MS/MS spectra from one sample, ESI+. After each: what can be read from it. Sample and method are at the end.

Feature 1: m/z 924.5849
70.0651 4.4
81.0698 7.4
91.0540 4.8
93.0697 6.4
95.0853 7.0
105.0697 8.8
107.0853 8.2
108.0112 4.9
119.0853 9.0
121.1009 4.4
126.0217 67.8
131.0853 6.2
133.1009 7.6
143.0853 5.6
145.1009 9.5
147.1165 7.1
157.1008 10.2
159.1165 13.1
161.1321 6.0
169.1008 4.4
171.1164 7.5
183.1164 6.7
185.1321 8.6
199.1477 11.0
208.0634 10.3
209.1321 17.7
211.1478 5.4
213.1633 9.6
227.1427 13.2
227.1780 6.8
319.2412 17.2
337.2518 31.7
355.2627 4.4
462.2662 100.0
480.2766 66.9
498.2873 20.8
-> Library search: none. No confident formula. Small ions: 159.1165 C12H15+, 157.1008 C12H13+, 145.1009 C11H13+, 119.0853 C9H11+, 105.0697 C8H9+. RT 2.8 min.

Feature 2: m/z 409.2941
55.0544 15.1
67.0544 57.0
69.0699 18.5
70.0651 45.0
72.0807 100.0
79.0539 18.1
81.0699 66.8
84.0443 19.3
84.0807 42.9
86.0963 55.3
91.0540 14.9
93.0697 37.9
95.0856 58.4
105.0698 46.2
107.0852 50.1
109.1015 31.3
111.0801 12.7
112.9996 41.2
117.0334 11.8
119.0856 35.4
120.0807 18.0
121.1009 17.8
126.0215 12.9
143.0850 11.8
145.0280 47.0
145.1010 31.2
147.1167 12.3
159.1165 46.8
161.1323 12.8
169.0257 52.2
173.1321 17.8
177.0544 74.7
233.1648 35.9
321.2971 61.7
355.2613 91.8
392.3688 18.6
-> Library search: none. No confident formula. Small ions: 95.0856 C7H11+, 86.0963 C5H12N+, 81.0699 C6H9+, 72.0807 C4H10N+, 67.0544 C5H7+. RT 2.7 min.

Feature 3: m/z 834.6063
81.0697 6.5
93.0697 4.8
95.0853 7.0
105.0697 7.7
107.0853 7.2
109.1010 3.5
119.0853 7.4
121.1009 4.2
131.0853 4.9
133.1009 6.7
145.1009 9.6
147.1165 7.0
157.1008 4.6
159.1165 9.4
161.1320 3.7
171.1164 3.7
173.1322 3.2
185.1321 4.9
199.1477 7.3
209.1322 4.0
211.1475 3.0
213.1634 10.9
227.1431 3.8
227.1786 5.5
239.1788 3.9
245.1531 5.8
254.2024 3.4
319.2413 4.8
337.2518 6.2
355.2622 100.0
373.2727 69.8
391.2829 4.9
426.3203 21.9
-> [2M+NH4]+ of C24H40O5; best candidate, uncertain: cholic acid, CC(CCC(=O)O)C1CCC2C3C(O)CC4CC(O)CCC4(C)C3CC(O)C12C. This ion alone may not settle the call. (p = 0.53). RT 2.7 min.

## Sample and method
Mass spectrometer: Q Exactive
Study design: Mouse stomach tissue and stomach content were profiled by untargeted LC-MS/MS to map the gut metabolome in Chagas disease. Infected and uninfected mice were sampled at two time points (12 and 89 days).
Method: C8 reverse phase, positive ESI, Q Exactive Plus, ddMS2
Run type: pooled QC
Title: Mice GIMap Stomach Positive
Accession: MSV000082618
